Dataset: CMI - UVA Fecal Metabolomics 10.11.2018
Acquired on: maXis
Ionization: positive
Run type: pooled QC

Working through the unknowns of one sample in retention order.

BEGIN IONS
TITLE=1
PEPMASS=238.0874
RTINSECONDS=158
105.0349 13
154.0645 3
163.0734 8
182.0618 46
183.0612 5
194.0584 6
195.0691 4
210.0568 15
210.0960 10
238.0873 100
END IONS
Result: Ion formula C15H12NO2+; adduct and structure open. A better scan would help confirm this.

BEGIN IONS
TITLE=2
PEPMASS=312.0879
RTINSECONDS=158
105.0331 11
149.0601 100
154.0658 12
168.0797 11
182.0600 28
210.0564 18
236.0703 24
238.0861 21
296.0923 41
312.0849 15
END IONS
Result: Ion formula probably C17H14NO5+. Estimated probability 0.80.
Annotated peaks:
312.0849 C17H14NO5+ precursor
238.0861 C15H12NO2+ (loss of C2H2O3)
236.0703 C15H10NO2+ (loss of C2H4O3)
210.0564 C13H8NO2+
182.0600 C12H8NO+
154.0658 C11H8N+
149.0601 C9H9O2+
105.0331 C7H5O+

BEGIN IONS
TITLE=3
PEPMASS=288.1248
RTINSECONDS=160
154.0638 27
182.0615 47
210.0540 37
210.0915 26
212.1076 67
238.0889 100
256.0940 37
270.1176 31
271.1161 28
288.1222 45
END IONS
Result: Ion C16H18NO4+, likely [M+H]+ of C16H17NO4; structure open. Some main peaks are unassigned, so the spectrum may be mixed.

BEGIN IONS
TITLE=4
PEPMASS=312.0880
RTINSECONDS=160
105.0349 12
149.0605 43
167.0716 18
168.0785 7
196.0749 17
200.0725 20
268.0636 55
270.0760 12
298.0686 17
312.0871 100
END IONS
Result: Ion formula probably C17H14NO5+. Estimated probability 0.51.
Annotated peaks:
312.0871 C17H14NO5+ precursor
270.0760 C15H12NO4+ (loss of C2H2O)
200.0725 C12H10NO2+
196.0749 C13H10NO+
149.0605 C9H9O2+
105.0349 C7H5O+

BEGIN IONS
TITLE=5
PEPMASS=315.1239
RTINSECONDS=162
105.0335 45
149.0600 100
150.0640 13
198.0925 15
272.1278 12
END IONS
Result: [M+H]+ of C18H18O5, probably Diethylene glycol dibenzoate, O=C(OCCOCCOC(=O)c1ccccc1)c1ccccc1. A better scan would help confirm this. Estimated probability 0.74.
Possible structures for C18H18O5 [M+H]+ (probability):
Diethylene glycol dibenzoate, O=C(OCCOCCOC(=O)c1ccccc1)c1ccccc1, p=0.74
something else, p=0.26
Annotated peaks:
149.0600 C9H9O2+ (piece *CCOC(=O)c1ccccc1)
105.0335 C7H5O+ benzoyl

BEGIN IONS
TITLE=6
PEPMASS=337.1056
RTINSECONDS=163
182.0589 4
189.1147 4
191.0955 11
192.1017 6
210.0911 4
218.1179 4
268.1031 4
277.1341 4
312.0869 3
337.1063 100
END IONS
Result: Ion formula C18H18NaO5+; adduct and structure open. Another ion of the same compound would help confirm this.

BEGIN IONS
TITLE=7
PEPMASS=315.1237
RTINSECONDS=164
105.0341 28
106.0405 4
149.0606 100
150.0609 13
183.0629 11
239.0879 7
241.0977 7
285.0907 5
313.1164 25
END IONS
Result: [M+H]+ of C18H18O5, probably Diethylene glycol dibenzoate, O=C(OCCOCCOC(=O)c1ccccc1)c1ccccc1. Estimated probability 0.79.
Possible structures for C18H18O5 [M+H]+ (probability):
Diethylene glycol dibenzoate, O=C(OCCOCCOC(=O)c1ccccc1)c1ccccc1, p=0.79
something else, p=0.21
Annotated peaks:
149.0606 C9H9O2+ (piece *CCOC(=O)c1ccccc1)
105.0341 C7H5O+ benzoyl

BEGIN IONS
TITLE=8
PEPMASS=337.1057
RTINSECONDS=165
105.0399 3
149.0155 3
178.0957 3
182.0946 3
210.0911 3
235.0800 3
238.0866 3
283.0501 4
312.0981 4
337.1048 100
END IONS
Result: Ion formula C18H18NaO5+; adduct and structure open. Another ion of the same compound would help confirm this.

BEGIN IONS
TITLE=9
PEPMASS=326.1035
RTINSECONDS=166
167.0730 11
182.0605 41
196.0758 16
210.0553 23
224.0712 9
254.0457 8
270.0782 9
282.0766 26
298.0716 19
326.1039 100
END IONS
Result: Ion C18H16NO5+, likely [M+H]+ of C18H15NO5; structure open. Estimated probability 0.73.
Annotated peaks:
326.1039 C18H16NO5+ precursor
298.0716 C16H12NO5+ (loss of C2H4)
282.0766 C16H12NO4+ (loss of C2H4O)
270.0782 C15H12NO4+ (loss of C3H4O)
254.0457 C14H8NO4+ (loss of C4H8O)
224.0712 C14H10NO2+
210.0553 C13H8NO2+
196.0758 C13H10NO+
182.0605 C12H8NO+
167.0730 C12H9N+•

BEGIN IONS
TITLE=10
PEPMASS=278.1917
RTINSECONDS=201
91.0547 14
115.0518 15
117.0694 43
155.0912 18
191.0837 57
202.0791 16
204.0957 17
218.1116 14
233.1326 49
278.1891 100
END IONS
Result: Ion formula C20H24N+; adduct and structure open.

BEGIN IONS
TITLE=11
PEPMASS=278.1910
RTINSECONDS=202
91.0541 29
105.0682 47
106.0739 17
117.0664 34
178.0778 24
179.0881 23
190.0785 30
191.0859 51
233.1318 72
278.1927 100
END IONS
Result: Ion formula C20H24N+; adduct and structure open. A better scan would help confirm this.

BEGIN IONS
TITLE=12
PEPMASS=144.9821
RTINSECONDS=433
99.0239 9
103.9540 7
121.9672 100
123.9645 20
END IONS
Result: Ion formula probably C2H7ClO3P+. Some main peaks are unassigned, so the spectrum may be mixed.

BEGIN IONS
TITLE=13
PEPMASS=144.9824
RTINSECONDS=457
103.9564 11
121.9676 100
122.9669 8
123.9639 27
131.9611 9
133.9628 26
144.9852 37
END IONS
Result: Reads as inorganic or metal-containing ion. Estimated probability 0.80.

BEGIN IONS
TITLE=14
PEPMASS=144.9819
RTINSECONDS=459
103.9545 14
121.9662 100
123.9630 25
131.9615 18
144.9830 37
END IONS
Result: Reads as inorganic or metal-containing ion. Estimated probability 0.80.
